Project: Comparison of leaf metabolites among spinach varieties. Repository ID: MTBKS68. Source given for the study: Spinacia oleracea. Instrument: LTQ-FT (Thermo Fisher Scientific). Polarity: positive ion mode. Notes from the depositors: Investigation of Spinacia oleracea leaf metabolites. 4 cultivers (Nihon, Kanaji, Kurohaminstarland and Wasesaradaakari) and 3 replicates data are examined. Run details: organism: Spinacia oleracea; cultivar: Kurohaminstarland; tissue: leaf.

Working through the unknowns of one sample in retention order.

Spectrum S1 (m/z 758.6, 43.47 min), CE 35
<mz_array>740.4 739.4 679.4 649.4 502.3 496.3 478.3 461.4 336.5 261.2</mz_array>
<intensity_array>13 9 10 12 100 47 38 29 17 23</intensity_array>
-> Tentative composition C42H81NO8P+. This spectrum alone may not be enough to confirm it.

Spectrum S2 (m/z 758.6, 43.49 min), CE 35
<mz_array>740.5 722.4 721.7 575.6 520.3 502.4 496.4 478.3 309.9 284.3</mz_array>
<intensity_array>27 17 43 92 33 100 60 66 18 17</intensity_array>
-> Tentative composition C42H81NO8P+. This spectrum alone may not be enough to confirm it.

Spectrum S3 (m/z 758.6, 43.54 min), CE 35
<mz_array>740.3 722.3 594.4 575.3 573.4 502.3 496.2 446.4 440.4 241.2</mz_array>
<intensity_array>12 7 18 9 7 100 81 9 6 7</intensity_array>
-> Tentative composition C42H81NO8P+. This spectrum alone may not be enough to confirm it.

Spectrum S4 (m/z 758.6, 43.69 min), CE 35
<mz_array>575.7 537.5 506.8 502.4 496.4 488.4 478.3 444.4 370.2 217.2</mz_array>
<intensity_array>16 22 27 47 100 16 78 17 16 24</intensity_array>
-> Tentative composition C42H81NO8P+. This spectrum alone may not be enough to confirm it.

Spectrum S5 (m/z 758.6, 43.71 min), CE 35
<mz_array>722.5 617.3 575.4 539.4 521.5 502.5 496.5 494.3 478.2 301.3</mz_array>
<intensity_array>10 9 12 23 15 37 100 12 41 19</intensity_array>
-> Tentative composition C42H81NO8P+. This spectrum alone may not be enough to confirm it.

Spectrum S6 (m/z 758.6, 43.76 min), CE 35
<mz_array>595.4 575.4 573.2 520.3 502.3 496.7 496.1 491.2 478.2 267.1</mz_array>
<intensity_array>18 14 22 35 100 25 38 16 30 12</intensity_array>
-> Tentative composition C42H81NO8P+. This spectrum alone may not be enough to confirm it.

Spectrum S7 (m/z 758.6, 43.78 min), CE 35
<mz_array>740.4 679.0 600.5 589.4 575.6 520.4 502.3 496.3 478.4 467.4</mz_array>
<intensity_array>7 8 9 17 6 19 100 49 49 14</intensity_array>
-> Tentative composition C42H81NO8P+. This spectrum alone may not be enough to confirm it.

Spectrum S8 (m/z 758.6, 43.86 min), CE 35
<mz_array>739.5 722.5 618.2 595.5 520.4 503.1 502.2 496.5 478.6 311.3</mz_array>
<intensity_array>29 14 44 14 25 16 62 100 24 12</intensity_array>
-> Tentative composition C42H81NO8P+. This spectrum alone may not be enough to confirm it.

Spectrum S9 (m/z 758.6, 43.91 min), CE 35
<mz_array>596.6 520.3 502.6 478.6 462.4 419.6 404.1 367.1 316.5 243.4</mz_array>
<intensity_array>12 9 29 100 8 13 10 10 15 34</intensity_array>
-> Tentative composition C42H81NO8P+. This spectrum alone may not be enough to confirm it.

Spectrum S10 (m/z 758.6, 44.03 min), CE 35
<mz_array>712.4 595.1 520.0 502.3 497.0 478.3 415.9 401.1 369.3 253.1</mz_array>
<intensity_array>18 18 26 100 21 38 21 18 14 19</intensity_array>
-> Tentative composition C42H81NO8P+. This spectrum alone may not be enough to confirm it.

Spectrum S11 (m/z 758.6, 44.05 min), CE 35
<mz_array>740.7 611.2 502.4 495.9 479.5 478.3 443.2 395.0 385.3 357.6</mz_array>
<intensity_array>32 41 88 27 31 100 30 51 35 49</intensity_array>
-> Tentative composition C42H81NO8P+. This spectrum alone may not be enough to confirm it.

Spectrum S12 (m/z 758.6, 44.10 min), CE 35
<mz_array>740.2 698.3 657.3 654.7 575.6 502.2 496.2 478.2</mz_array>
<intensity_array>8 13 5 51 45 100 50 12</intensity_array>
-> Tentative composition C42H81NO8P+. This spectrum alone may not be enough to confirm it.

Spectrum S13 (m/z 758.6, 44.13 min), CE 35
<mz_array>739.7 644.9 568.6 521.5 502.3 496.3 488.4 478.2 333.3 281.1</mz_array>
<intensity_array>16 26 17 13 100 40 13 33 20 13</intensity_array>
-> Tentative composition C42H81NO8P+. This spectrum alone may not be enough to confirm it.

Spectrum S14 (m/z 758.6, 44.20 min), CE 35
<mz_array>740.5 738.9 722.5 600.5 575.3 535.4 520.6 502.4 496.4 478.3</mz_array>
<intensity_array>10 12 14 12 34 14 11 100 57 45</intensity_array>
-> Tentative composition C42H81NO8P+. This spectrum alone may not be enough to confirm it.

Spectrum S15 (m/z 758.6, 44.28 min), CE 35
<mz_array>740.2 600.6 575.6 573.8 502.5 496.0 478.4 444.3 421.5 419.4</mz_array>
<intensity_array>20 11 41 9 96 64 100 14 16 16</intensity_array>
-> Tentative composition C42H81NO8P+. This spectrum alone may not be enough to confirm it.
